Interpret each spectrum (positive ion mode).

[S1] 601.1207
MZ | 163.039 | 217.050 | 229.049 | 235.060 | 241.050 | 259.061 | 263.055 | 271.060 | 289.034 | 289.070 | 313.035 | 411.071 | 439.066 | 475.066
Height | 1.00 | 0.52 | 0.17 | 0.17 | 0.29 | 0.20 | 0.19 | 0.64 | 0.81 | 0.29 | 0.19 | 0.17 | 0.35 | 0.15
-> C28H25O15+; most likely C28H24O15 as [M+H]+. No structure assigned. (p = 0.82). Observed at 1.9 min.
Fragment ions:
- 475.066 = C25H15O10+
- 439.066 = C22H15O10+
- 411.071 = C21H15O9+
- 313.035 = C16H9O7+
- 289.070 = C15H13O6+
- 289.034 = C14H9O7+
- 271.060 = C15H11O5+
- 263.055 = C13H11O6+
- 259.061 = C14H11O5+
- 241.050 = C14H9O4+
- 235.060 = C12H11O5+
- 229.049 = C13H9O4+
- 217.050 = C12H9O4+
- 163.039 = C9H7O3+

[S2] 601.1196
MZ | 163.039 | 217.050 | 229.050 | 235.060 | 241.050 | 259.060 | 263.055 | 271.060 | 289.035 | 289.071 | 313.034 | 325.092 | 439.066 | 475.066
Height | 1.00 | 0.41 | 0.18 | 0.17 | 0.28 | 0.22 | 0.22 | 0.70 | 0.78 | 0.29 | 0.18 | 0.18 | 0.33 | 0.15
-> C28H25O15+; most likely C28H24O15 as [M+H]+. No structure assigned. (p = 0.82). Observed at 2.3 min.
Fragment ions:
- 475.066 = C25H15O10+
- 439.066 = C22H15O10+
- 325.092 = C15H17O8+
- 313.034 = C16H9O7+
- 289.071 = C15H13O6+
- 289.035 = C14H9O7+
- 271.060 = C15H11O5+
- 263.055 = C13H11O6+
- 259.060 = C14H11O5+
- 241.050 = C14H9O4+
- 235.060 = C12H11O5+
- 229.050 = C13H9O4+
- 217.050 = C12H9O4+
- 163.039 = C9H7O3+

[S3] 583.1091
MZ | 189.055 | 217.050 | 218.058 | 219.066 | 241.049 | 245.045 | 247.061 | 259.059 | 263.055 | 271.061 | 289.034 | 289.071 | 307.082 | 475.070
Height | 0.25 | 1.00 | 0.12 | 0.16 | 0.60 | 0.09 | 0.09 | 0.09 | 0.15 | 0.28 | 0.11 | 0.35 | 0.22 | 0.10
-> Tentative composition C28H23O14+. This ion alone may not settle the call. (p = 0.89). Observed at 2.3 min.
Fragment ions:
- 307.082 = C15H15O7+
- 289.071 = C15H13O6+
- 289.034 = C14H9O7+
- 271.061 = C15H11O5+
- 263.055 = C13H11O6+
- 259.059 = C14H11O5+
- 247.061 = C13H11O5+
- 245.045 = C13H9O5+
- 241.049 = C14H9O4+
- 219.066 = C12H11O4+
- 218.058 = C12H10O4+•
- 217.050 = C12H9O4+
- 189.055 = C11H9O3+

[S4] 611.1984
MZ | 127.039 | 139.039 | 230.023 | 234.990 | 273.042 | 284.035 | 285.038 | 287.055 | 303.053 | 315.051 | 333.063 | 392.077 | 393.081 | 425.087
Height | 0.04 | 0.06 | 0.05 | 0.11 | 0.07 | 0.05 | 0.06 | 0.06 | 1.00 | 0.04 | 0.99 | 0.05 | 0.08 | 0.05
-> Tentative composition C28H35O15+. A better scan would help confirm this. Observed at 3.4 min.

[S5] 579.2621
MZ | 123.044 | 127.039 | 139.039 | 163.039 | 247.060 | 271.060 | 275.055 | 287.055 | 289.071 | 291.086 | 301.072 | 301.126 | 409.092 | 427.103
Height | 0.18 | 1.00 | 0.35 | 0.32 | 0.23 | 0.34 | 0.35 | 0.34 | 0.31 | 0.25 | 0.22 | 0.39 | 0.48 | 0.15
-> Small ions: 139.039 C7H7O3+, 127.039 C6H7O3+, 123.044 C7H7O2+. No confident formula. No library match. Observed at 3.4 min.

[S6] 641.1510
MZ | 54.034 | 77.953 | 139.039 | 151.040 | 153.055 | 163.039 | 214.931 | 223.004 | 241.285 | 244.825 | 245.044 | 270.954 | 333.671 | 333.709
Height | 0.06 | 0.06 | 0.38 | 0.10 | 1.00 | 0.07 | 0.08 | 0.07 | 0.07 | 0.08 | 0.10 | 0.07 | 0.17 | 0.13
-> Tentative formulas, best first: C32H33O10S2+ (65% of fragment height). If right, neutral C32H32O10S2, [M+H]+. Under C32H33O10S2+: assigned ions: 214.931 C3H3O7S2+, 163.039 C9H7O3+, 153.055 C8H9O3+, 151.040 C8H7O3+, 139.039 C7H7O3+. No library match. Observed at 3.8 min.

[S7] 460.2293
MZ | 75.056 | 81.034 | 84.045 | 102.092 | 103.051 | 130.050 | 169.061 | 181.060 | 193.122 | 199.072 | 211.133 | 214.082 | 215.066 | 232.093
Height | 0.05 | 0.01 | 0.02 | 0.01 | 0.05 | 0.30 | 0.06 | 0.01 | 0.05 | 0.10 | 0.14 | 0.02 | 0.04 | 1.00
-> Small ions: 169.061 C7H9N2O3+, 130.050 C5H8NO3+. No confident formula. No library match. Observed at 4.1 min.

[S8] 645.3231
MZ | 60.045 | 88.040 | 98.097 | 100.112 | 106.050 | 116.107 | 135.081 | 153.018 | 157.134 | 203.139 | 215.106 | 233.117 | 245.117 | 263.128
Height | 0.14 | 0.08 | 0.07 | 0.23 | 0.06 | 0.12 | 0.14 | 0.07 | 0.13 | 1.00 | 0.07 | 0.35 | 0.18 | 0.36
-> Small ions: 135.081 C9H11O+, 116.107 C6H14NO+, 106.050 C3H8NO3+, 100.112 C6H14N+, 98.097 C6H12N+, 88.040 C3H6NO2+, 60.045 C2H6NO+. Tentative formulas, best first: C30H49N2O13+ (97% of fragment height). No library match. Observed at 4.4 min.

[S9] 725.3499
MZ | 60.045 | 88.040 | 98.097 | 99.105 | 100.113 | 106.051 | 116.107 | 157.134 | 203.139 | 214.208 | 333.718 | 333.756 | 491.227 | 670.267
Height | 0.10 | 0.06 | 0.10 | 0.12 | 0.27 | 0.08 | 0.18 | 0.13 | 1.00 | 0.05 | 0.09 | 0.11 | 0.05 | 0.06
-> Small ions: 157.134 C8H17N2O+, 116.107 C6H14NO+, 106.051 C3H8NO3+, 100.113 C6H14N+, 98.097 C6H12N+, 60.045 C2H6NO+. Tentative formulas, best first: C35H53N2O14+ (66% of fragment height). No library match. Observed at 4.4 min.

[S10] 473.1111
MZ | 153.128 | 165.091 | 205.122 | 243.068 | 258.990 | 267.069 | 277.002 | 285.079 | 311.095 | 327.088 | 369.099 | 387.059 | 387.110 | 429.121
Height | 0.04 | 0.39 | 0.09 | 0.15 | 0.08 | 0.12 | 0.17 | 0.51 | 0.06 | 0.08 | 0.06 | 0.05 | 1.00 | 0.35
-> Precursor loses CO2 to 429.121, C3H2O3 to 387.110. Tentative formulas, best first: C20H25O11S+ (87% of fragment height). If right, neutral C20H24O11S, [M+H]+. Under C20H25O11S+: peaks explained: 429.121 C19H25O9S+, 387.110 C17H23O8S+, 327.088 C15H19O6S+, 311.095 C15H19O5S+, 285.079 C13H17O5S+, 277.002 C9H9O8S+, 267.069 C13H15O4S+, 258.990 C9H7O7S+, 243.068 C11H15O4S+, 205.122 C13H17O2+, 165.091 C10H13O2+, 153.128 C10H17O+. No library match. Observed at 5.2 min.

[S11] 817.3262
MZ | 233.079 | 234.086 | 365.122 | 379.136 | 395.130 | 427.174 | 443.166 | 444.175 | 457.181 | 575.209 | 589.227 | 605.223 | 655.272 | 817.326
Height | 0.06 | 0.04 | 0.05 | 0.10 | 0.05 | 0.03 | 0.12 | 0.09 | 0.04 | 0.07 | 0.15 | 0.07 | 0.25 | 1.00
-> Tentative composition C39H54NaO17+. A better scan would help confirm this. (p = 0.79). Observed at 5.2 min.
Fragment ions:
- 817.326 = precursor
- 655.272 = C33H44NaO12+
- 575.209 = C27H36NaO12+
- 444.175 = C22H29NaO8+•
- 395.130 = C17H24NaO9+
- 379.136 = C17H24NaO8+
- 234.086 = C11H15NaO4+•
- 233.079 = C11H14NaO4+

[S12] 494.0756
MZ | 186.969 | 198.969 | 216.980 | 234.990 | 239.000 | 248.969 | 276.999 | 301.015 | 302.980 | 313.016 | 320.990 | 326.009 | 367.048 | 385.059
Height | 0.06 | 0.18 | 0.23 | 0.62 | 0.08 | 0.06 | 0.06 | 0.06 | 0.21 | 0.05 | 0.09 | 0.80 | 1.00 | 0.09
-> Tentative formulas, best first: C21H20NO11S+ (100% of fragment height). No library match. Observed at 5.3 min.

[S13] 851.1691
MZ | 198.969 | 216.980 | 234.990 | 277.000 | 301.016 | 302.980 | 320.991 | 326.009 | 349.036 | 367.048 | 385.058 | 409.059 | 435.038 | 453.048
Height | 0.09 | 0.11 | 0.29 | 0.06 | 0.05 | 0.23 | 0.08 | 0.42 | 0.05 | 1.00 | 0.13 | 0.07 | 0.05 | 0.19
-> Tentative composition C40H35O21+. This ion alone may not settle the call. Observed at 5.3 min.

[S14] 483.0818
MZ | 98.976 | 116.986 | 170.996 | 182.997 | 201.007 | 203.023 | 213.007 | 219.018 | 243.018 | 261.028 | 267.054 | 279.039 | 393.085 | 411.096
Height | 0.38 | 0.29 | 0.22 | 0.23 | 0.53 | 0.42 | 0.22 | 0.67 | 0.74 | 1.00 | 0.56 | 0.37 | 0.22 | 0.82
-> Tentative formulas, best first: C18H19N4O10S+ (95% of fragment height). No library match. Observed at 5.4 min.

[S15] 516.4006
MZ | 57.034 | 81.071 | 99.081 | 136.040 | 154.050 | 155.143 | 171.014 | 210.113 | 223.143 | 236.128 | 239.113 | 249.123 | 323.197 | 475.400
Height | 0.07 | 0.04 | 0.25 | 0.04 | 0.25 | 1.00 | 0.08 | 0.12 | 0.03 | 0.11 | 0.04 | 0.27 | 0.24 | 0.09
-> Small ions: 155.143 C10H19O+, 154.050 C7H8NO3+, 99.081 C6H11O+, 57.034 C3H5O+. Tentative formulas, best first: C27H54N3O6+ (79% of fragment height). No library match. Observed at 8.3 min.

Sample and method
Organism: Hamamelis vernalis
Instrument: Orbitrap Fusion
Setting: botanical garden, adult live plants
Material: stem
Title: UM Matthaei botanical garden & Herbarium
